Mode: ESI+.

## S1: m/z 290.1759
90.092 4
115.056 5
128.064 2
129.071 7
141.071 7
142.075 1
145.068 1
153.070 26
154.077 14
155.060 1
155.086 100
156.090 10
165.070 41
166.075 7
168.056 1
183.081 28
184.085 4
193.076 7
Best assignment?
Best ion formula, uncertain: C17H24NO3+. It comes off at 149 s.
Assigned peaks: 129.071 C10H9+; 141.071 C11H9+; 153.070 C12H9+; 154.077 C12H10+•; 155.086 C12H11+

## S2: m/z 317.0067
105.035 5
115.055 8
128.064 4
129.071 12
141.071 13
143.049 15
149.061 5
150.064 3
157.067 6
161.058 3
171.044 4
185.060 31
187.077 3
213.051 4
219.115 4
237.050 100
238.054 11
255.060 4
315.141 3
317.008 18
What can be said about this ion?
Mass differences fit SO3 to 237.050. It comes off at 153 s.

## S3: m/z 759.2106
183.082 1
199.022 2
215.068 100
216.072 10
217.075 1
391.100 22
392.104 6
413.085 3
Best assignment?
Best ion formula, uncertain: C34H40NaO18+. Another ion of the same compound would help confirm this. It comes off at 165 s.
Assigned peaks: 215.068 C11H12NaO3+

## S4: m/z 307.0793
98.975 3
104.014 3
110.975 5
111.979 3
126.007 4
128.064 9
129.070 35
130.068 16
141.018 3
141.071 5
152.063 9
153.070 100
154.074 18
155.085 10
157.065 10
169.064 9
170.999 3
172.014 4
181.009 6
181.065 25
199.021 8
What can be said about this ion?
Likely P-cresol glucuronide, Cc1ccc(OC2OC(C(=O)O)C(O)C(O)C2O)cc1 or a close isomer (C13H16O7, [M+Na]+). Another ion of the same compound would help confirm this. It comes off at 169 s.
Assigned peaks: 129.070 C10H9+; 141.071 C11H9+; 153.070 C12H9+; 157.065 C11H9O+; 169.064 C10H10NaO+; 199.021 C6H8NaO6+

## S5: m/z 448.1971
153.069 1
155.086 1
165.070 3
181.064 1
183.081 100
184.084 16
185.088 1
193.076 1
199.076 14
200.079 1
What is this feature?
Best ion formula, uncertain: C23H30NO8+. Likely class: Organooxygen compounds. It comes off at 174 s.
Assigned peaks: 183.081 C13H11O+; 199.076 C13H11O2+

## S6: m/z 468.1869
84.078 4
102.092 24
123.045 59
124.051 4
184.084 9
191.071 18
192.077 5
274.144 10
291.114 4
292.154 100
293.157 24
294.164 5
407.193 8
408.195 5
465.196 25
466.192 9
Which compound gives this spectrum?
Fragments with one fitting formula: 123.045 C7H7O2+, 102.092 C5H12NO+. It comes off at 184 s.

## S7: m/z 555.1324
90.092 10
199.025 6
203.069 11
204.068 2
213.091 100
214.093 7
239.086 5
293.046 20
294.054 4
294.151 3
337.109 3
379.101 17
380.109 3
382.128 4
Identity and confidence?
Mass differences fit C6H8O6 to 379.101. Fragments with one fitting formula: 90.092 C4H12NO+. It comes off at 186 s.

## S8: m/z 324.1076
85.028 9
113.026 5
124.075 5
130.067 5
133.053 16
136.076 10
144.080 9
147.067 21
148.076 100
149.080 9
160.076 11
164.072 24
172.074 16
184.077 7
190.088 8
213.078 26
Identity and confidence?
Mass differences fit C6H8O6 to 148.076. Fragments with one fitting formula: 147.067 C7H7N4+, 136.076 C8H10NO+, 85.028 C4H5O2+. It comes off at 193 s.

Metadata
Organism or sample type: Homo sapiens
MS platform: maXis
Preparation in this study: Swabs extracted in 90% ethanol; samples injected in 50% MeOH with 1 uM sulfadimethoxine; C18 reversed-phase UHPLC on a Bruker maXis Impact, positive mode MS/MS.
Method: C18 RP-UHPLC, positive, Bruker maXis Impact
Material: urine
Treatment: after probiotic supplement
Clinical group: pregnant
Data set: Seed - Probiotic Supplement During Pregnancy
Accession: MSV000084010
